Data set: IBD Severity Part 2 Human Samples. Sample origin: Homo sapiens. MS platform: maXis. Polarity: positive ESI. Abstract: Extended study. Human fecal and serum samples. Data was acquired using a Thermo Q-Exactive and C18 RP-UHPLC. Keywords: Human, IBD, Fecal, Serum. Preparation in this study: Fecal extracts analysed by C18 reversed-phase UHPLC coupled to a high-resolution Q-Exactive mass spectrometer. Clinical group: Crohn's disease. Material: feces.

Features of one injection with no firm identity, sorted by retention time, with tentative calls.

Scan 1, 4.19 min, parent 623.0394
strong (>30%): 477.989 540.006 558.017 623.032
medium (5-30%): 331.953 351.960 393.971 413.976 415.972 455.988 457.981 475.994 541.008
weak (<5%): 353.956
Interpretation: Reads as inorganic or metal-containing ion. A better scan would help confirm this. (p = 0.75)

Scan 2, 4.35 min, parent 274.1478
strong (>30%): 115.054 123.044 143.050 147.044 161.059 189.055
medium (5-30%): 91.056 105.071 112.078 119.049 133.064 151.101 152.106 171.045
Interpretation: [M+H]+ of C16H19NO3; best candidate, uncertain: O=C(C=CC=Cc1ccc(O)c(O)c1)N1CCCCC1. (p = 0.65).
Candidates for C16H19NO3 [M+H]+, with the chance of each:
  O=C(C=CC=Cc1ccc(O)c(O)c1)N1CCCCC1: 65%
  O=C(C=CC=Cc1cccc(O)c1O)N1CCCCC1 (in silico): 3%
  other: 32%
Peak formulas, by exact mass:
  91.056 C7H7+
  105.071 C8H9+
  115.054 C9H7+
  119.049 C8H7O+
  123.044 C7H7O2+
  133.064 C9H9O+
  143.050 C10H7O+
  147.044 C9H7O2+
  152.106 C9H14NO+
  161.059 C10H9O2+
  171.045 C11H7O2+
  189.055 C11H9O3+ loss of C5H11N

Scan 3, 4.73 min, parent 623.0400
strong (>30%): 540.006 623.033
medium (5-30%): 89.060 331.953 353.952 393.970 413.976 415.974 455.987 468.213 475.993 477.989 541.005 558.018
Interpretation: Reads as inorganic or metal-containing ion. A better scan would help confirm this. (p = 0.73)

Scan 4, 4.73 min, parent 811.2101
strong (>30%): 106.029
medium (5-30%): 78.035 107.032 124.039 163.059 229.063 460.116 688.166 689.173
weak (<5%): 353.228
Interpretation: Likely inositol hexanicotinate, O=C(OC1C(OC(=O)c2cccnc2)C(OC(=O)c2cccnc2)C(OC(=O)c2cccnc2)C(OC(=O)c2cccnc2)C1OC(=O)c1cccnc1)c1cccnc1 (C42H30N6O12, [M+H]+). Likely class: Carboxylic acids and derivatives. A better scan would help confirm this. (p = 0.76).
Candidates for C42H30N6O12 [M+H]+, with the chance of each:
  inositol hexanicotinate, O=C(OC1C(OC(=O)c2cccnc2)C(OC(=O)c2cccnc2)C(OC(=O)c2cccnc2)C(OC(=O)c2cccnc2)C1OC(=O)c1cccnc1)c1cccnc1: 76%
  other: 24%
Peak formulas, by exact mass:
  78.035 C5H4N+ (piece *c1cccnc1)
  106.029 C6H4NO+ (piece *C(=O)c1cccnc1)
  124.039 C6H6NO2+ (piece *OC(=O)c1cccnc1)

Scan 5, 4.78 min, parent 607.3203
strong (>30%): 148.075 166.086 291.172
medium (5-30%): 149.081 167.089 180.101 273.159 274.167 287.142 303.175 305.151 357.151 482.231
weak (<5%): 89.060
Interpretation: Ion formula probably C33H43N4O7+. A better scan would help confirm this. (p = 0.71).
Peak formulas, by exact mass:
  148.075 C9H10NO+
  166.086 C9H12NO2+
  180.101 C10H14NO2+
  287.142 C21H19O+
  357.151 C18H21N4O4+

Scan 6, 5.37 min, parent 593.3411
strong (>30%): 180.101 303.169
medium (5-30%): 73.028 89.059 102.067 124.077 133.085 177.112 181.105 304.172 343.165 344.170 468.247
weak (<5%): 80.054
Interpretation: Ion formula probably C33H45N4O6+. A better scan would help confirm this. (p = 0.68).
Candidates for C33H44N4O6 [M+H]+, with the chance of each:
  Urobilinogen, CCC1=C(C)C(Cc2[nH]c(Cc3[nH]c(CC4NC(=O)C(C)=C4CC)c(C)c3CCC(=O)O)c(CCC(=O)O)c2C)NC1=O: 30%
  CCC1=C(C)C(Cc2[nH]c(Cc3[nH]c(CC4NC(=O)C(CC)=C4C)c(C)c3CCC(=O)O)c(CCC(=O)O)c2C)NC1=O: 3%
  other: 67%
Peak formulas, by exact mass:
  73.028 C3H5O2+
  180.101 C10H14NO2+
  303.169 C17H23N2O3+

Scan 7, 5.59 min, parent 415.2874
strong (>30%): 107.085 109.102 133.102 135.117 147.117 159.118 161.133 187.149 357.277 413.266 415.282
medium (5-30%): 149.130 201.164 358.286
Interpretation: Likely ChenoDeoxyCholic acid, CC(CCC(=O)O)C1CCC2C3C(O)CC4CC(O)CCC4(C)C3CCC12C or a close isomer (C24H40O4, [M+Na]+). Likely class: Steroids and steroid derivatives. (p = 0.90).
Candidates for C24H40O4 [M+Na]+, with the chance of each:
  Deoxycholic acid, CC(CCC(=O)O)C1CCC2C3CCC4CC(O)CCC4(C)C3CC(O)C12C: 30%
  ChenoDeoxyCholic acid, CC(CCC(=O)O)C1CCC2C3C(O)CC4CC(O)CCC4(C)C3CCC12C: 6%
  CC(CCC(=O)O)C1CCC2C3CCC4CC(O)CCC4(C)C3C(O)CC12C: 5%
  Hyodeoxycholic acid, CC(CCC(=O)O)C1CCC2C3CC(O)C4CC(O)CCC4(C)C3CCC12C: 3%
  other: 56%
Peak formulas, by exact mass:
  107.085 C8H11+
  109.102 C8H13+
  133.102 C10H13+
  135.117 C10H15+
  147.117 C11H15+
  161.133 C12H17+
  187.149 C14H19+
  201.164 C15H21+
  415.282 precursor

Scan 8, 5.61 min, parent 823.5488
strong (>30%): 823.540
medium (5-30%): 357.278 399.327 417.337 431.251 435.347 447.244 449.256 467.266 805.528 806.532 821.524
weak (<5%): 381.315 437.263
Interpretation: Ion formula probably C48H80KO8+. This ion alone may not settle the call. (p = 0.77).
Peak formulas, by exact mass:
  357.278 C24H37O2+
  399.327 C27H43O2+
  417.337 C27H45O3+
  431.251 C24H40KO4+
  435.347 C27H47O4+
  467.266 C25H39O8+
  805.528 C48H78KO7+ loss of H2O
  823.540 precursor
